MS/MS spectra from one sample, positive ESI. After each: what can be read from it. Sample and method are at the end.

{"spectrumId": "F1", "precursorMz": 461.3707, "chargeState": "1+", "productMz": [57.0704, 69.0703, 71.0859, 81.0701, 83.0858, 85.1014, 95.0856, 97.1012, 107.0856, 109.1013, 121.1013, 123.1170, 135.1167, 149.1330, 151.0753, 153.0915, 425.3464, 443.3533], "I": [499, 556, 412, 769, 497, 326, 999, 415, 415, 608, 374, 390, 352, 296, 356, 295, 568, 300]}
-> By mass alone: 149.1330 C11H17+, 135.1167 C10H15+, 123.1170 C9H15+, 109.1013 C8H13+, 107.0856 C8H11+, 97.1012 C7H13+, 95.0856 C7H11+, 85.1014 C6H13+, 83.0858 C6H11+, 81.0701 C6H9+, 71.0859 C5H11+, 69.0703 C5H9+, 57.0704 C4H9+. Retention 5.7 min.

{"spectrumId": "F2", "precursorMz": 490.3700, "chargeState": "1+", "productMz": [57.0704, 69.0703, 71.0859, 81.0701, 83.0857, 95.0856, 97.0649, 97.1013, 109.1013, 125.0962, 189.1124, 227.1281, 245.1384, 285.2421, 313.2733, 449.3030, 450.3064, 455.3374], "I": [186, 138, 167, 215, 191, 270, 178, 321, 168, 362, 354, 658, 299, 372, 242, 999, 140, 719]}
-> By mass alone: 109.1013 C8H13+, 97.1013 C7H13+, 95.0856 C7H11+, 83.0857 C6H11+, 81.0701 C6H9+, 71.0859 C5H11+, 69.0703 C5H9+, 57.0704 C4H9+. Retention 5.6 min.

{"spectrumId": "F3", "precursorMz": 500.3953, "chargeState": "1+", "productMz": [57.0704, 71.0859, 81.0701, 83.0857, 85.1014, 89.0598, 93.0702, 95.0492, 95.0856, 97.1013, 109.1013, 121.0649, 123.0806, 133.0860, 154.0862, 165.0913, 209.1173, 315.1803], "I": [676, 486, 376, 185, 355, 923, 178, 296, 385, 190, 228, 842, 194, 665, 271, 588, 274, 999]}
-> Best ion formula, uncertain: C28H54NO6+. Estimated probability 0.83. Retention 5.6 min.
Peaks:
- m/z 57.0704 C4H9+
- m/z 71.0859 C5H11+
- m/z 81.0701 C6H9+
- m/z 83.0857 C6H11+
- m/z 85.1014 C6H13+
- m/z 93.0702 C7H9+
- m/z 95.0492 C6H7O+
- m/z 95.0856 C7H11+
- m/z 97.1013 C7H13+
- m/z 109.1013 C8H13+
- m/z 121.0649 C8H9O+
- m/z 154.0862 C8H12NO2+
- m/z 165.0913 C10H13O2+
- m/z 209.1173 C12H17O3+
- m/z 315.1803 C16H27O6+

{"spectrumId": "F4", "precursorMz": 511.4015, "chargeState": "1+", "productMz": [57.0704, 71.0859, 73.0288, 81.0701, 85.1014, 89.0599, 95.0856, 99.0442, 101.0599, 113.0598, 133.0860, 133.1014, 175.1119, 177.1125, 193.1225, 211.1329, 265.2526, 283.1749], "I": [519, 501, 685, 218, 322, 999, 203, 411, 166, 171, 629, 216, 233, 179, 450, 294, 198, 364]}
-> By mass alone: 95.0856 C7H11+, 89.0599 C4H9O2+, 85.1014 C6H13+, 81.0701 C6H9+, 73.0288 C3H5O2+, 71.0859 C5H11+, 57.0704 C4H9+. Commonly read as 89.0599 (polyethylene glycol unit), though other structures fit. Formula candidates: C30H55O6+ (95% of fragment height). Retention 5.7 min.

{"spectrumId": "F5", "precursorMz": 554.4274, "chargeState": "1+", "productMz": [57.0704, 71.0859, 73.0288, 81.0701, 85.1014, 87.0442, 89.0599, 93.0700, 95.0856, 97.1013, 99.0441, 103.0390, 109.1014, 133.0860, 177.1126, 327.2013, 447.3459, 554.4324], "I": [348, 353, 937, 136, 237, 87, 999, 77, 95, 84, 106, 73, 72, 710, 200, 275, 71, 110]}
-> C28H60NO9+; most likely C28H56O9 as [M+NH4]+. No structure assigned. This scan alone may not settle the call. Estimated probability 0.91. Retention 5.7 min.
Possible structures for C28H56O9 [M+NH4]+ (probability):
- CCCCCCCCCCCCCC(=O)OCCOCCOCCOCCOCCOCCOCCO: 23%
- something else: 77%
Peaks:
- m/z 57.0704 C4H9+
- m/z 71.0859 C5H11+
- m/z 73.0288 C3H5O2+
- m/z 81.0701 C6H9+
- m/z 85.1014 C6H13+
- m/z 87.0442 C4H7O2+
- m/z 89.0599 C4H9O2+
- m/z 93.0700 C7H9+
- m/z 95.0856 C7H11+
- m/z 97.1013 C7H13+
- m/z 99.0441 C5H7O2+
- m/z 103.0390 C4H7O3+
- m/z 109.1014 C8H13+
- m/z 177.1126 C8H17O4+
- m/z 327.2013 C14H31O8+
- m/z 554.4324 precursor

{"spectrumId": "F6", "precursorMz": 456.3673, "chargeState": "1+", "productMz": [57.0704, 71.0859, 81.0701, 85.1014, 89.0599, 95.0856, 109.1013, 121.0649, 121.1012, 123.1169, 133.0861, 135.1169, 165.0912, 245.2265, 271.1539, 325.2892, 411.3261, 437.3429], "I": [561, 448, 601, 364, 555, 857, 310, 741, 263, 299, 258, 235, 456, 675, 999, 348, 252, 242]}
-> C26H50NO5+; most likely C26H46O5 as [M+NH4]+. No structure assigned. This scan alone may not settle the call. Estimated probability 0.85. Retention 5.7 min.
Peaks:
- m/z 57.0704 C4H9+
- m/z 71.0859 C5H11+
- m/z 81.0701 C6H9+
- m/z 85.1014 C6H13+
- m/z 95.0856 C7H11+
- m/z 109.1013 C8H13+
- m/z 121.0649 C8H9O+
- m/z 123.1169 C9H15+
- m/z 135.1169 C10H15+
- m/z 165.0912 C10H13O2+
- m/z 245.2265 C18H29+
- m/z 271.1539 C14H23O5+
- m/z 325.2892 C24H37+

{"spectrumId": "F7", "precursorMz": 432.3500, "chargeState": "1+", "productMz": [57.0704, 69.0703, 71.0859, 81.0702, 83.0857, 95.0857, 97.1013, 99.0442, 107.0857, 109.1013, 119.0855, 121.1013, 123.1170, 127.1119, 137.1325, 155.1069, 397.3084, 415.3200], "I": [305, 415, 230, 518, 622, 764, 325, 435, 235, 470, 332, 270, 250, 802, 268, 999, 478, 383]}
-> Formula candidates: C27H46NO3+ (100% of fragment height). Assuming C27H46NO3+: assigned ions: 415.3200 C27H43O3+, 397.3084 C27H41O2+, 155.1069 C9H15O2+, 137.1325 C10H17+, 127.1119 C8H15O+, 123.1170 C9H15+, 119.0855 C9H11+, 109.1013 C8H13+, 107.0857 C8H11+, 99.0442 C5H7O2+, 97.1013 C7H13+, 95.0857 C7H11+, 83.0857 C6H11+, 81.0702 C6H9+, 71.0859 C5H11+, 69.0703 C5H9+, 57.0704 C4H9+. Retention 5.7 min.

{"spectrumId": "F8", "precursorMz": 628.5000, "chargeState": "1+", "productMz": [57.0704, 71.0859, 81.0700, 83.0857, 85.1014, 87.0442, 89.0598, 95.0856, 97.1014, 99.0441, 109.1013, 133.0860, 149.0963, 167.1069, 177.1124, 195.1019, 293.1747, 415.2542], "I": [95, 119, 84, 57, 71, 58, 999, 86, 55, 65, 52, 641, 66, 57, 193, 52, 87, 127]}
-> Tentatively CCCCCCCCCCCCCCOCCOCCOCCOCCOCCOCCOCCOCCOCCO or a related isomer (C32H66O10, [M+NH4]+). Likely class: Organooxygen compounds. Estimated probability 0.59. Retention 5.7 min.
Possible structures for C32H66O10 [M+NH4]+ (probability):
- CCCCCCCCCCCCCCOCCOCCOCCOCCOCCOCCOCCOCCOCCO: 59%
- something else: 41%
Peaks:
- m/z 57.0704 C4H9+
- m/z 71.0859 C5H11+
- m/z 81.0700 C6H9+
- m/z 83.0857 C6H11+
- m/z 85.1014 C6H13+
- m/z 87.0442 C4H7O2+
- m/z 89.0598 C4H9O2+
- m/z 95.0856 C7H11+
- m/z 97.1014 C7H13+
- m/z 99.0441 C5H7O2+
- m/z 109.1013 C8H13+
- m/z 149.0963 C10H13O+
- m/z 167.1069 C10H15O2+
- m/z 177.1124 C8H17O4+
- m/z 195.1019 C11H15O3+
- m/z 293.1747 C17H25O4+
- m/z 415.2542 C18H39O10+

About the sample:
Sample origin: Homo sapiens
Instrument: Q Exactive
Preparation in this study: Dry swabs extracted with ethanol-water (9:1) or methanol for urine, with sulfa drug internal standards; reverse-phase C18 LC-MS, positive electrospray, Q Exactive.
Extract: ethanol-water (9:1)
Material: vagina
Method: C18 positive ESI, Q Exactive
Clinical group: healthy
Dataset: Amerindians UrbanizationGradient
